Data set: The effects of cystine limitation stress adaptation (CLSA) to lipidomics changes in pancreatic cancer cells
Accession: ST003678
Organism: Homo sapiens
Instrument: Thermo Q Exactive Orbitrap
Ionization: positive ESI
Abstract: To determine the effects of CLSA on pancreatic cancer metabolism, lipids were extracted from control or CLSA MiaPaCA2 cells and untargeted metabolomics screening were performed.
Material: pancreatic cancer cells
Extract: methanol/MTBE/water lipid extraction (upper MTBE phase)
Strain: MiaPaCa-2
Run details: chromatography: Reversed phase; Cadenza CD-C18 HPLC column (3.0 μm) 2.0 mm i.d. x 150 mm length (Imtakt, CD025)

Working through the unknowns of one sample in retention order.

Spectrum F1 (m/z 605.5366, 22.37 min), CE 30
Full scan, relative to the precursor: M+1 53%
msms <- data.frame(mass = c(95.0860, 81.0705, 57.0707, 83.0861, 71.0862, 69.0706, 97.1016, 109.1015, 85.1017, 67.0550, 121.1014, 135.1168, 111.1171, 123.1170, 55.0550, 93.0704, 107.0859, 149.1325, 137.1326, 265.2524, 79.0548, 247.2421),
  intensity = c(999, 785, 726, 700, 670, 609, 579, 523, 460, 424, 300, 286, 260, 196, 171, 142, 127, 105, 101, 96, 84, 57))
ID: Fragments with one fitting formula: 149.1325 C11H17+, 137.1326 C10H17+, 135.1168 C10H15+, 123.1170 C9H15+, 121.1014 C9H13+, 111.1171 C8H15+, 109.1015 C8H13+, 107.0859 C8H11+, 97.1016 C7H13+, 95.0860 C7H11+, 93.0704 C7H9+, 85.1017 C6H13+, 83.0861 C6H11+, 81.0705 C6H9+, 79.0548 C6H7+, 71.0862 C5H11+, 69.0706 C5H9+, 67.0550 C5H7+, 57.0707 C4H9+, 55.0550 C4H7+. Formula candidates: C35H73O7+ (score 0.46, explains 100%).

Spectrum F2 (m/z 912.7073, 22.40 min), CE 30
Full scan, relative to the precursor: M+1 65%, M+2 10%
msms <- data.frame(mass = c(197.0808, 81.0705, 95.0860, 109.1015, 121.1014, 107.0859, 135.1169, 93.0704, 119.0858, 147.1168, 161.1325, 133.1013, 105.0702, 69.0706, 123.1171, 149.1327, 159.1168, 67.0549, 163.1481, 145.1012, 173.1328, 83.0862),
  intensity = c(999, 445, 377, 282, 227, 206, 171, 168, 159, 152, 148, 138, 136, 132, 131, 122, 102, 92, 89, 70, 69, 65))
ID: Ion C59H94NO6+, likely [M+NH4]+ of C59H90O6; structure open.
Peak formulas, by exact mass: 197.0808 C10H13O4+ | 173.1328 C13H17+ | 163.1481 C12H19+ | 161.1325 C12H17+ | 159.1168 C12H15+ | 149.1327 C11H17+ | 147.1168 C11H15+ | 145.1012 C11H13+ | 135.1169 C10H15+ | 133.1013 C10H13+ | 123.1171 C9H15+ | 121.1014 C9H13+ | 119.0858 C9H11+ | 109.1015 C8H13+ | 107.0859 C8H11+ | 105.0702 C8H9+ | 95.0860 C7H11+ | 93.0704 C7H9+ | 83.0862 C6H11+ | 81.0705 C6H9+ | 69.0706 C5H9+ | 67.0549 C5H7+

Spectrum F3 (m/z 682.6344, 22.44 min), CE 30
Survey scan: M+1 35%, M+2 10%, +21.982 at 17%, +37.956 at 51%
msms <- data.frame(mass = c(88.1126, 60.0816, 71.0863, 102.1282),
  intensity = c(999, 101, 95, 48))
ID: Best ion formula, uncertain: C42H84NO5+.
Peak formulas, by exact mass: 71.0863 C5H11+

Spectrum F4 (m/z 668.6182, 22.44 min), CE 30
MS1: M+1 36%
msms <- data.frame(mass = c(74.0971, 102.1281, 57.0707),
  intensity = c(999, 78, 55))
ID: Best ion formula, uncertain: C41H82NO5+.
Peak formulas, by exact mass: 102.1281 C6H16N+ | 74.0971 C4H12N+ | 57.0707 C4H9+

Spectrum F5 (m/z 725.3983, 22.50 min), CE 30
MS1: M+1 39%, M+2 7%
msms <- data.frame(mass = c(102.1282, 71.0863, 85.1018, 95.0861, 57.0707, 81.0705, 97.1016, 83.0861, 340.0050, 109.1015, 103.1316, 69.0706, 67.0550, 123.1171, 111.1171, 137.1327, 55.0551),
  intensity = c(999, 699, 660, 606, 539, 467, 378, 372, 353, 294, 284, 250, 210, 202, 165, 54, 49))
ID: Fragments with one fitting formula: 137.1327 C10H17+, 123.1171 C9H15+, 111.1171 C8H15+, 109.1015 C8H13+, 102.1282 C6H16N+, 97.1016 C7H13+, 95.0861 C7H11+, 85.1018 C6H13+, 83.0861 C6H11+, 81.0705 C6H9+, 71.0863 C5H11+, 69.0706 C5H9+, 67.0550 C5H7+, 57.0707 C4H9+.

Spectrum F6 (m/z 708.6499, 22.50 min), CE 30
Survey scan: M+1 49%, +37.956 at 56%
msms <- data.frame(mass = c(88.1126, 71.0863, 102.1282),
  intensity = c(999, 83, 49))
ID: Best ion formula, uncertain: C44H86NO5+.
Peak formulas, by exact mass: 102.1282 C6H16N+ | 88.1126 C5H14N+ | 71.0863 C5H11+

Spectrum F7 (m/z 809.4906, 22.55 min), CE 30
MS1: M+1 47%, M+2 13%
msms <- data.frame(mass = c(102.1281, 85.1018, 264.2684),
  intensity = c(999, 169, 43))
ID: Fragments with one fitting formula: 102.1281 C6H16N+, 85.1018 C6H13+.

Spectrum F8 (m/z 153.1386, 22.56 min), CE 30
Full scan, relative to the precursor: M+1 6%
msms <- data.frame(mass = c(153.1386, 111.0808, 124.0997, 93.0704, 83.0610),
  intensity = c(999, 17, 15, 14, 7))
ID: Best ion formula, uncertain: C9H17N2+.
Peak formulas, by exact mass: 153.1386 C9H17N2+ (precursor) | 93.0704 C7H9+ loss of C2H8N2 | 83.0610 C4H7N2+ loss of C5H10

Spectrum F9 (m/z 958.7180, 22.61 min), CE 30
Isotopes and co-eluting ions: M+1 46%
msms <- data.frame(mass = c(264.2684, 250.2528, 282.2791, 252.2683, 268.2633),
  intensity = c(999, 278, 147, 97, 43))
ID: A weak lead: Hex2Cer 41:2;O2, C53H99NO13, [M+H]+.
Peak formulas, by exact mass: 282.2791 C18H36NO+ | 268.2633 C17H34NO+ | 264.2684 C18H34N+ | 252.2683 C17H34N+ | 250.2528 C17H32N+

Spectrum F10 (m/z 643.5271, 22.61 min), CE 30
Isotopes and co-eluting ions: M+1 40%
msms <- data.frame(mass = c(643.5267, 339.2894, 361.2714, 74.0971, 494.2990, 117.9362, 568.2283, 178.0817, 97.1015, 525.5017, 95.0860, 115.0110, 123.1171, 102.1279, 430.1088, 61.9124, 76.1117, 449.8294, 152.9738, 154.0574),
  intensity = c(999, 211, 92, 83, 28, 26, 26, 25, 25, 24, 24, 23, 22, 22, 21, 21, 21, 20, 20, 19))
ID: Best ion formula, uncertain: C39H72NaO5+.
Peak formulas, by exact mass: 643.5267 C39H72NaO5+ (precursor) | 361.2714 C21H38NaO3+ | 339.2894 C21H39O3+ | 123.1171 C9H15+ | 97.1015 C7H13+ | 95.0860 C7H11+

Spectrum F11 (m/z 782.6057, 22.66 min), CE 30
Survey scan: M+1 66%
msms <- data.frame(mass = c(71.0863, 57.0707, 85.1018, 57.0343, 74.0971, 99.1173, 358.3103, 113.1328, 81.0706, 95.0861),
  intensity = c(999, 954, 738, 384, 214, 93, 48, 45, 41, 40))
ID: Best ion formula, uncertain: C45H85NO7P+. Likely class: Glycerophospholipids.
Peak formulas, by exact mass: 358.3103 C24H40NO+ | 113.1328 C8H17+ | 99.1173 C7H15+ | 95.0861 C7H11+ | 85.1018 C6H13+ | 81.0706 C6H9+ | 74.0971 C4H12N+ | 71.0863 C5H11+ | 57.0707 C4H9+ | 57.0343 C3H5O+

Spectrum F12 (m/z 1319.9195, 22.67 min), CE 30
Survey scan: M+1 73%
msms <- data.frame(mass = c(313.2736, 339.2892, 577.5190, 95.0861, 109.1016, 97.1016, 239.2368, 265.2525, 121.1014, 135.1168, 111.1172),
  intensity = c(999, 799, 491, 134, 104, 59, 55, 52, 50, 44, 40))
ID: Fragments with one fitting formula: 121.1014 C9H13+, 109.1016 C8H13+, 97.1016 C7H13+, 95.0861 C7H11+.

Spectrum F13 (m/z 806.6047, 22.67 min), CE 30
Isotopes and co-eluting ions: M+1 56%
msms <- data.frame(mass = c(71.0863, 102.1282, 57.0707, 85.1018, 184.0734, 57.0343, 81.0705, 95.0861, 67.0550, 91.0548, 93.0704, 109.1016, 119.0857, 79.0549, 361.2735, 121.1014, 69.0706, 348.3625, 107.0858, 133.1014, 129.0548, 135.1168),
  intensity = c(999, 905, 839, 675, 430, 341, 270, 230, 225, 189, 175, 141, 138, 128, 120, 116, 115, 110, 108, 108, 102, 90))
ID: Best ion formula, uncertain: C47H85NO7P+.
Peak formulas, by exact mass: 361.2735 C23H37O3+ | 348.3625 C24H46N+ | 184.0734 C5H15NO4P+ | 135.1168 C10H15+ | 133.1014 C10H13+ | 129.0548 C6H9O3+ | 121.1014 C9H13+ | 119.0857 C9H11+ | 109.1016 C8H13+ | 107.0858 C8H11+ | 102.1282 C6H16N+ | 95.0861 C7H11+ | 93.0704 C7H9+ | 91.0548 C7H7+ | 85.1018 C6H13+ | 81.0705 C6H9+ | 79.0549 C6H7+ | 71.0863 C5H11+ | 69.0706 C5H9+ | 67.0550 C5H7+ | 57.0707 C4H9+ | 57.0343 C3H5O+

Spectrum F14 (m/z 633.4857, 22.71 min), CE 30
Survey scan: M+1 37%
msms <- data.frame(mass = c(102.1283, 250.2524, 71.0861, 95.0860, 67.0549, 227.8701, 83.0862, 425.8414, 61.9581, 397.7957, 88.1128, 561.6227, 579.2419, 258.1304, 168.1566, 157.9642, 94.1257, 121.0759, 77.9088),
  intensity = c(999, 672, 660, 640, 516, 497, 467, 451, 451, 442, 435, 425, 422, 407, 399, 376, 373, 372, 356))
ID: Ion formula C37H70KO5+; adduct and structure open. Another ion of the same compound would help confirm this. Some main peaks are unassigned, so the spectrum may be mixed.

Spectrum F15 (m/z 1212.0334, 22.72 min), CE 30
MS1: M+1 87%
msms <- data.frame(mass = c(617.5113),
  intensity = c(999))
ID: Ion formula C74H140NaO10+; adduct and structure open. Another ion of the same compound would help confirm this. Some main peaks are unassigned, so the spectrum may be mixed.

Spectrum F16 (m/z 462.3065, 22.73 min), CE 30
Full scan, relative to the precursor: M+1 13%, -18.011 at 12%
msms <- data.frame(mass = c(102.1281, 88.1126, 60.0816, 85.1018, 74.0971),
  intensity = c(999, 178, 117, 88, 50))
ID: Fragments with one fitting formula: 102.1281 C6H16N+, 88.1126 C5H14N+, 85.1018 C6H13+, 60.0816 C3H10N+. Formula candidates: C23H44NO8+ (score 0.88, explains 94%).

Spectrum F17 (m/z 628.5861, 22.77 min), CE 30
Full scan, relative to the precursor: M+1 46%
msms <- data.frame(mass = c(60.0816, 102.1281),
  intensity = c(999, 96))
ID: Best ion formula, uncertain: C38H78NO5+.
Peak formulas, by exact mass: 102.1281 C6H16N+ | 60.0816 C3H10N+

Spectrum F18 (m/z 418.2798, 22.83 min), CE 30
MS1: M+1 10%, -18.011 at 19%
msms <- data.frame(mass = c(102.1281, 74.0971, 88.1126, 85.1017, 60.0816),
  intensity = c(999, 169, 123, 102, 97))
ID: Best ion formula, uncertain: C21H40NO7+. This spectrum alone may not be enough to confirm it.
Peak formulas, by exact mass: 85.1017 C6H13+

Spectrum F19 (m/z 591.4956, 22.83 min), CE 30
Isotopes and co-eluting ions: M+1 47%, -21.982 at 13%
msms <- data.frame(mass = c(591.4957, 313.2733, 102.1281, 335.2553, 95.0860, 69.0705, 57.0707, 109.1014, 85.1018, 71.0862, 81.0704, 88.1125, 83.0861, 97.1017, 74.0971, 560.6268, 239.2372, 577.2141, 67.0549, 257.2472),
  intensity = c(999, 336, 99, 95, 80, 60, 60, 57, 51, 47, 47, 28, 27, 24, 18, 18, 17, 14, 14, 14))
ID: Ion C35H68NaO5+, likely [M+Na]+ of C35H68O5; structure open. Likely class: Glycerolipids.
Peak formulas, by exact mass: 591.4957 C35H68NaO5+ (precursor) | 335.2553 C19H36NaO3+ | 313.2733 C19H37O3+ | 257.2472 C16H33O2+ | 239.2372 C16H31O+ | 109.1014 C8H13+ | 97.1017 C7H13+ | 95.0860 C7H11+ | 85.1018 C6H13+ | 83.0861 C6H11+ | 81.0704 C6H9+ | 71.0862 C5H11+ | 69.0705 C5H9+ | 67.0549 C5H7+ | 57.0707 C4H9+

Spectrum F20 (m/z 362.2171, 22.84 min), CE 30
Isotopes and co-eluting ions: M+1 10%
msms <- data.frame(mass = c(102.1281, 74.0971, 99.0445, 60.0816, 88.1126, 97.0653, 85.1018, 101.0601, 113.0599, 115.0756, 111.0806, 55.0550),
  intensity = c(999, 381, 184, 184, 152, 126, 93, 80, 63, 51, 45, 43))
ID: Best ion formula, uncertain: C17H32NO7+.
Peak formulas, by exact mass: 115.0756 C6H11O2+ | 113.0599 C6H9O2+ | 111.0806 C7H11O+ | 101.0601 C5H9O2+ | 99.0445 C5H7O2+ | 97.0653 C6H9O+ | 85.1018 C6H13+ | 55.0550 C4H7+

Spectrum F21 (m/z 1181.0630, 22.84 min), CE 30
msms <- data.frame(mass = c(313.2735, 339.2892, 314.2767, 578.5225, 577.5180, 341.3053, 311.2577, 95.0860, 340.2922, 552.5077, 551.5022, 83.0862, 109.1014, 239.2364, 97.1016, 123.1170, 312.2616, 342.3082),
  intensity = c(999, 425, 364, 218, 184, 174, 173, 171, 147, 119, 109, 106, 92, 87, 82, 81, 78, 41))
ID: Fragments with one fitting formula: 123.1170 C9H15+, 109.1014 C8H13+, 97.1016 C7H13+, 95.0860 C7H11+, 83.0862 C6H11+.

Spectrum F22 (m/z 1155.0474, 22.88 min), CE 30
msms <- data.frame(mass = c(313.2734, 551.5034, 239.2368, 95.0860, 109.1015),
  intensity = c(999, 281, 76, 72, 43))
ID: Best ion formula, uncertain: C70H140NO10+.
Peak formulas, by exact mass: 313.2734 C19H37O3+ | 239.2368 C16H31O+ | 109.1015 C8H13+ | 95.0860 C7H11+
